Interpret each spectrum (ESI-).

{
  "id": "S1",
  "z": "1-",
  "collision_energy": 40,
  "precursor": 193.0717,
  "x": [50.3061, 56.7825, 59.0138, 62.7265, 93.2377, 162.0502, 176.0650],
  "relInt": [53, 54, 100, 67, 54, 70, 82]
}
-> C7H13O6-; most likely C7H14O6 as [M-H]-. No structure assigned. Much of the strong signal is not assigned to this ion. Elutes at 1.9 min.

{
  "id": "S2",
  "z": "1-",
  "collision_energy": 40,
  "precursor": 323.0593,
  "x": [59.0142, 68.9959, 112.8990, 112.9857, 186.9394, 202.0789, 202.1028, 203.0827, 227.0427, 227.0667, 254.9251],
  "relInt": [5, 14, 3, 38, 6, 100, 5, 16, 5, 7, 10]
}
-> The ion is C9H14F3O9-. This ion alone may not settle the call. Much of the strong signal is not assigned to this ion. Elutes at 2.0 min.

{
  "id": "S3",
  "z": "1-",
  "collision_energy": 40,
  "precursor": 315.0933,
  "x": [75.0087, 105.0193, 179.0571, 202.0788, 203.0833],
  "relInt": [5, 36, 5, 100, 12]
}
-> The ion is C10H19O11-. This ion alone may not settle the call. Much of the strong signal is not assigned to this ion. Elutes at 2.0 min.

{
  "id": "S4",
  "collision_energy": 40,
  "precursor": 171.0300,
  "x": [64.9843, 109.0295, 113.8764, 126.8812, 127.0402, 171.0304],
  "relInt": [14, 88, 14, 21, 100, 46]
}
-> [M-H]- of C7H8O5; a weak lead is 3-dehydroshikimate, O=C(O)C1=CC(=O)C(O)C(O)C1 or something close to it. Elutes at 2.0 min.
Peak formulas, by exact mass: 109.0295 C6H5O2- loss of CH2O3 | 127.0402 C6H7O3- loss of CO2 | 171.0304 C7H7O5- precursor
Ranked candidates for C7H8O5 [M-H]-: 3-dehydroshikimate, O=C(O)C1=CC(=O)C(O)C(O)C1: 0.41 | 3,4,5-trihydroxycyclohexa-1,3-diene-1-carboxylic acid, O=C(O)C1=CC(O)=C(O)C(O)C1: 0.13 | 3,4-dihydroxy-5-oxocyclohex-3-ene-1-carboxylic acid, O=C1CC(C(=O)O)CC(O)=C1O: 0.10 | other: 0.36

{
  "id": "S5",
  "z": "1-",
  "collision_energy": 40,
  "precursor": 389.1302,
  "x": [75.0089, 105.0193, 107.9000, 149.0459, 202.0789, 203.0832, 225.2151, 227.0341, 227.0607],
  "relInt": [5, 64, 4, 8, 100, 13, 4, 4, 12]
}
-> The ion is C13H25O13-. This ion alone may not settle the call. Much of the strong signal is not assigned to this ion. Elutes at 2.0 min.

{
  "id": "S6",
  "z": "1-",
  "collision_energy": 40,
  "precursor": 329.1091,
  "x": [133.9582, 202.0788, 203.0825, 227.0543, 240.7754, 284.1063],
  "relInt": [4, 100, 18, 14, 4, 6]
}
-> The ion is C11H21O11-. This scan alone may not settle the call. Much of the strong signal is not assigned to this ion. Elutes at 2.0 min.

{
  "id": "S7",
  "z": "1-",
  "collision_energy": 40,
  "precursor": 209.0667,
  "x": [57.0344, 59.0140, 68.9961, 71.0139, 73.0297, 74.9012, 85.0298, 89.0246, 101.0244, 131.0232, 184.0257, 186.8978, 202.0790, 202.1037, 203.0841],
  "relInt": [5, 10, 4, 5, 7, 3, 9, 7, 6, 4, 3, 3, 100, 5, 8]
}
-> The ion is C7H13O7-. Much of the strong signal is not assigned to this ion. Elutes at 2.0 min.

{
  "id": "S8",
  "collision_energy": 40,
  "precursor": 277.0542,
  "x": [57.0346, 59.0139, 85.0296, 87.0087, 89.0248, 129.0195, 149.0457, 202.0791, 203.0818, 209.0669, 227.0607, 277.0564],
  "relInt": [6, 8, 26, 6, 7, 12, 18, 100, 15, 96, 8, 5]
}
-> The ion is C8H14NaO9-. This ion alone may not settle the call. Elutes at 2.0 min.
Peak formulas, by exact mass: 57.0346 C3H5O- | 59.0139 C2H3O2- | 85.0296 C4H5O2- | 87.0087 C3H3O3- | 89.0248 C3H5O3- | 129.0195 C5H5O4- | 149.0457 C5H9O5- | 209.0669 C7H13O7- loss of CHNaO2 | 277.0564 C8H14NaO9- precursor

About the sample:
Acquired on: Thermo Orbitrap Exploris 240
Sample metadata: run type: pooled QC; treatment factor: No Treatment; tissue factor: Pooled Sample; material: Plant; chromatography: HILIC; Acquity BEH (50 mm length × 2.1 mm i.d. 1.7 µm particle size)
Dataset: Untargeted analysis of Gastrolobium bilobum
